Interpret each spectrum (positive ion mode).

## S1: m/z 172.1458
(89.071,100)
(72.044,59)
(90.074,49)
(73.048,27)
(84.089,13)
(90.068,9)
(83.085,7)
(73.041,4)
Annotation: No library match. No formula scored well. Low-mass fragments fit 89.071 C3H9N2O+, 83.085 C6H11+, 72.044 C3H6NO+. RT 6.1 min.

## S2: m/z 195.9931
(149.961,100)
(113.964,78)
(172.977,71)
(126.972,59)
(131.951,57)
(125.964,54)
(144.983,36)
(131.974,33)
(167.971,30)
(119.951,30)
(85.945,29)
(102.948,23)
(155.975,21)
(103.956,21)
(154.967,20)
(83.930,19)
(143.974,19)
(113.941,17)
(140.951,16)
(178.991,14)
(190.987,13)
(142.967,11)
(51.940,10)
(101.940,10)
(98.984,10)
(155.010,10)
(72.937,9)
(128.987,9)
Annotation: Likely inorganic or metal-containing ion. Confidence 0.80. RT 7.4 min.

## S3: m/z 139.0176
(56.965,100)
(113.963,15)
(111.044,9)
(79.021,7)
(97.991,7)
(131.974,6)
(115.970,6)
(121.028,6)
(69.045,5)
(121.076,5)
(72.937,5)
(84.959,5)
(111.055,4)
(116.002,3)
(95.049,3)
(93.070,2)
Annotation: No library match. No formula scored well. RT 0.5 min.

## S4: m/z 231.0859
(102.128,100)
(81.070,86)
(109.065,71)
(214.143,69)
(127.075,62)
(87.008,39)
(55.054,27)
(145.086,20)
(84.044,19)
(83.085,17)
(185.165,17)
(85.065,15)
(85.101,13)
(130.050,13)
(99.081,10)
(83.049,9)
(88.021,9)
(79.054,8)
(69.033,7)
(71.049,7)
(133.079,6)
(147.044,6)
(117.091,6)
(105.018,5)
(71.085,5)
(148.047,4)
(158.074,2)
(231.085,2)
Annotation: Ion formula C10H15O6+; adduct and structure open. Confidence 0.99. RT 4.7 min.
Peak formulas, by exact mass: 231.085: precursor; 147.044: C9H7O2+; 145.086: C7H13O3+; 127.075: C7H11O2+; 117.091: C6H13O2+; 109.065: C7H9O+; 105.018: C3H5O4+; 99.081: C6H11O+; 87.008: C3H3O3+; 85.101: C6H13+; 85.065: C5H9O+; 83.085: C6H11+; 83.049: C5H7O+; 81.070: C6H9+; 79.054: C6H7+; 71.085: C5H11+; 71.049: C4H7O+; 69.033: C4H5O+; 55.054: C4H7+

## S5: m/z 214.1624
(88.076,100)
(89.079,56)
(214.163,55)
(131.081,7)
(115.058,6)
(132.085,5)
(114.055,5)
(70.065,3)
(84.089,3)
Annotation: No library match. No formula scored well. RT 6.0 min.

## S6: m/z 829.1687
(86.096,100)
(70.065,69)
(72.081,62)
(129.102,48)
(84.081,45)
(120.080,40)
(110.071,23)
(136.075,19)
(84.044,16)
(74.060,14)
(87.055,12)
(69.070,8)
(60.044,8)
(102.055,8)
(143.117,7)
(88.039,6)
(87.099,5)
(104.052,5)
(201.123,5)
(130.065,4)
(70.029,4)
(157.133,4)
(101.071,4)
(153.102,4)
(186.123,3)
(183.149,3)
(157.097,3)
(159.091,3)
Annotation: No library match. No formula scored well. Low-mass fragments fit 143.117 C7H15N2O+, 136.075 C8H10NO+, 129.102 C6H13N2O+, 120.080 C8H10N+, 110.071 C5H8N3+, 102.055 C4H8NO2+, 88.039 C3H6NO2+, 87.055 C3H7N2O+, 86.096 C5H12N+, 84.081 C5H10N+, 84.044 C4H6NO+, 74.060 C3H8NO+, 72.081 C4H10N+, 70.065 C4H8N+, 69.070 C5H9+, 60.044 C2H6NO+. RT 7.0 min.

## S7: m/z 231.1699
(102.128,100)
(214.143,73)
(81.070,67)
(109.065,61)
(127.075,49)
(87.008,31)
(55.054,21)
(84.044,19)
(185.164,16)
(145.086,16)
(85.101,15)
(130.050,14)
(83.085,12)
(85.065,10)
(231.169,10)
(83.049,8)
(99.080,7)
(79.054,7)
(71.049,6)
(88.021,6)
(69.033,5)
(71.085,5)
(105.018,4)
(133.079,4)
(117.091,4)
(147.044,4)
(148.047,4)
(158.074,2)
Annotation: Tentatively 2-amino-5-(hexylamino)-5-oxopentanoic acid, CCCCCCNC(=O)CCC(N)C(=O)O (C11H22N2O3, [M+H]+). Class: Carboxylic acids and derivatives. Confidence 0.61. RT 4.7 min.
Peak formulas, by exact mass: 231.169: precursor; 214.143: C11H20NO3+; 185.164: C10H21N2O+; 145.086: C7H13O3+; 130.050: C5H8NO3+; 127.075: C7H11O2+; 117.091: C6H13O2+; 109.065: C7H9O+; 102.128: C6H16N+; 99.080: C6H11O+; 87.008: C3H3O3+; 85.101: C6H13+; 85.065: C5H9O+; 84.044: C4H6NO+; 83.085: C6H11+; 83.049: C5H7O+; 81.070: C6H9+; 79.054: C6H7+; 71.085: C5H11+; 71.049: C4H7O+; 69.033: C4H5O+; 55.054: C4H7+
Structure candidates for C11H22N2O3 [M+H]+, most likely first: 2-amino-5-(hexylamino)-5-oxopentanoic acid, CCCCCCNC(=O)CCC(N)C(=O)O: 0.61; none of these: 0.39

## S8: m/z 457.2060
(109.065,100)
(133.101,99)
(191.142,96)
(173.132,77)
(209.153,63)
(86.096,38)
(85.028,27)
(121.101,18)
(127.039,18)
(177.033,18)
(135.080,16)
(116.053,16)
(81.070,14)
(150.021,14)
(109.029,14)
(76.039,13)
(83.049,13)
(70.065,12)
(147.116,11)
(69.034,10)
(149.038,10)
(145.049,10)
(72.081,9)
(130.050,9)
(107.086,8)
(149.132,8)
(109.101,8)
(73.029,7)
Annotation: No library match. No formula scored well. Mass differences fit C12H20O10 to 133.101. Low-mass fragments fit 173.132 C13H17+, 147.116 C11H15+, 135.080 C9H11O+, 133.101 C10H13+, 130.050 C5H8NO3+, 127.039 C6H7O3+, 121.101 C9H13+, 109.101 C8H13+, 109.065 C7H9O+, 109.029 C6H5O2+, 107.086 C8H11+, 86.096 C5H12N+, 85.028 C4H5O2+, 83.049 C5H7O+, 81.070 C6H9+, 76.039 C2H6NO2+, 73.029 C3H5O2+, 72.081 C4H10N+, 70.065 C4H8N+, 69.034 C4H5O+. RT 4.9 min.

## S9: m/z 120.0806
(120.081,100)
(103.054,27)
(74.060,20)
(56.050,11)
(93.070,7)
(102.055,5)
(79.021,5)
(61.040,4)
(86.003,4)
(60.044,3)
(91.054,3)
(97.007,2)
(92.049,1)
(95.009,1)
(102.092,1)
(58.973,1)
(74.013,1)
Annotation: Ion formula C8H10N+; adduct and structure open. A better scan would help confirm this. Confidence 0.97. RT 2.3 min.
Peak formulas, by exact mass: 120.081: precursor; 103.054: C8H7+; 93.070: C7H9+; 92.049: C6H6N+; 91.054: C7H7+; 56.050: C3H6N+

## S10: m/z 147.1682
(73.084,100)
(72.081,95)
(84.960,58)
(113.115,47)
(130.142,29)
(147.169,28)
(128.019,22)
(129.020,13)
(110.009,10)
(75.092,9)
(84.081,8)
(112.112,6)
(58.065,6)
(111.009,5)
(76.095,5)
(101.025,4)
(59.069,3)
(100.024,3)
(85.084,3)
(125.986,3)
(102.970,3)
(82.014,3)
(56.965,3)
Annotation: Ion formula C7H20N3+; adduct and structure open. The selected precursor is its M+1 isotope peak. RT 0.8 min.

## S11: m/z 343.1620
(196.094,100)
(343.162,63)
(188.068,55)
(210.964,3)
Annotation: C17H24N2NaO4+; most likely C17H24N2O4 as [M+Na]+. No structure assigned. Confidence 0.76. RT 6.7 min.
Peak formulas, by exact mass: 343.162: precursor; 196.094: C8H15NNaO3+; 188.068: C9H11NNaO2+

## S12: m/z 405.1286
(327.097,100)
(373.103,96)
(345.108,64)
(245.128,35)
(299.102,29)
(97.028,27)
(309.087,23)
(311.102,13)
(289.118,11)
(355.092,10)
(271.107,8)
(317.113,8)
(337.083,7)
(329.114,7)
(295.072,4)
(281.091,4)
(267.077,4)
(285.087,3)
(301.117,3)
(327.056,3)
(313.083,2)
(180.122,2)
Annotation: C19H21N2O8+; most likely C19H20N2O8 as [M+H]+. No structure assigned. Confidence 0.86. RT 5.4 min.
Peak formulas, by exact mass: 373.103: C18H17N2O7+; 355.092: C18H15N2O6+; 345.108: C17H17N2O6+; 329.114: C17H17N2O5+; 327.097: C17H15N2O5+; 317.113: C16H17N2O5+; 311.102: C17H15N2O4+; 309.087: C17H13N2O4+; 299.102: C16H15N2O4+; 289.118: C15H17N2O4+; 271.107: C15H15N2O3+; 245.128: C14H17N2O2+; 97.028: C5H5O2+

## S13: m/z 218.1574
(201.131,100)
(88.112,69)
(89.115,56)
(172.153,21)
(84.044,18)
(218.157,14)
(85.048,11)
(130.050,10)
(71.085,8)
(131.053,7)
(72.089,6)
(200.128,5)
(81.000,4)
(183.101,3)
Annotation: Ion formula C10H21N2O3+; adduct and structure open. The selected precursor is its M+1 isotope peak. RT 3.8 min.

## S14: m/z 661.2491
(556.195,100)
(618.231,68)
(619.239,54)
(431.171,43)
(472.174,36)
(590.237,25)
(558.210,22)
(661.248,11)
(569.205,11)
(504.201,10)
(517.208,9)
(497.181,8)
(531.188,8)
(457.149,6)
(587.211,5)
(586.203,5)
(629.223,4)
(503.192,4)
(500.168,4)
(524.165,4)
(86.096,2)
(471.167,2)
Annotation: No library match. Tentative formulas, best first: C34H37N4O10+ (score 0.11, explains 97%). Mass differences fit C2H2O to 619.239. RT 8.2 min.

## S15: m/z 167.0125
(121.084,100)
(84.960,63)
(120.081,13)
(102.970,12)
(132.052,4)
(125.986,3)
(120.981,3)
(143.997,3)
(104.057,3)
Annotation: Likely inorganic or metal-containing ion. A better scan would help confirm this. Confidence 0.78. RT 2.1 min.

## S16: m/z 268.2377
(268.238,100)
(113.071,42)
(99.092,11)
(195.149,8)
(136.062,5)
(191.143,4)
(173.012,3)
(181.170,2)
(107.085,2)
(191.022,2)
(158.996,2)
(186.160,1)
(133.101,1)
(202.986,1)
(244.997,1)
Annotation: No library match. Tentative formulas, best first: C15H30N3O+ (score 0.69, explains 63%). Under C15H30N3O+: assigned ions: 195.149 C11H19N2O+, 181.170 C11H21N2+, 113.071 C5H9N2O+, 107.085 C8H11+, 99.092 C5H11N2+. RT 5.8 min.

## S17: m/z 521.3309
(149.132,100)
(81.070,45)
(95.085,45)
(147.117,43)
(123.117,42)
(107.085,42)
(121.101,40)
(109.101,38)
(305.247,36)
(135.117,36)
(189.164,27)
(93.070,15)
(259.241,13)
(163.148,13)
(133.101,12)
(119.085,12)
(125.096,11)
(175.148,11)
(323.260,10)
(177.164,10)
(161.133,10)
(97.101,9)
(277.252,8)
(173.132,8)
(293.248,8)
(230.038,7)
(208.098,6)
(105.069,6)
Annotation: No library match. Tentative formulas, best first: C26H49O10+ (score 0.80, explains 91%). Top candidate: [M+H]+ of C26H48O10. Under C26H49O10+: peaks explained: 277.252 C19H33O+, 259.241 C19H31+, 189.164 C14H21+, 177.164 C13H21+, 175.148 C13H19+, 173.132 C13H17+, 163.148 C12H19+, 161.133 C12H17+, 149.132 C11H17+, 147.117 C11H15+, 135.117 C10H15+, 133.101 C10H13+, 125.096 C8H13O+, 123.117 C9H15+, 121.101 C9H13+, 119.085 C9H11+, 109.101 C8H13+, 107.085 C8H11+, 105.069 C8H9+, 97.101 C7H13+, 95.085 C7H11+, 93.070 C7H9+, 81.070 C6H9+. RT 7.3 min.

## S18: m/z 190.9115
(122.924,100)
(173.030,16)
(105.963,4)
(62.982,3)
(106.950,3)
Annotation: Probably not a sample metabolite as such: salt cluster ion, C2H2O4NaK2+. Confidence 0.94. RT 0.9 min.

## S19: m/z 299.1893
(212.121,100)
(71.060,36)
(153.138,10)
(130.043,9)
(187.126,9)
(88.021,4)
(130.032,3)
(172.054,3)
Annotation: C14H27N4OS+; most likely C14H26N4OS as [M+H]+. No structure assigned. Confidence 0.87. RT 5.7 min.
Peak formulas, by exact mass: 212.121: C10H18N3S+; 187.126: C9H19N2S+; 153.138: C9H17N2+; 130.043: C4H8N3S+; 88.021: C3H6NS+; 71.060: C3H7N2+

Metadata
Source: Nicotiana benthamiana
MS platform: Q Exactive
Preparation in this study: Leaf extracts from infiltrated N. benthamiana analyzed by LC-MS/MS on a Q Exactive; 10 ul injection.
Treatment: no labeled substrate
Genotype: wild type, uninfiltrated
Material: leaf
Study: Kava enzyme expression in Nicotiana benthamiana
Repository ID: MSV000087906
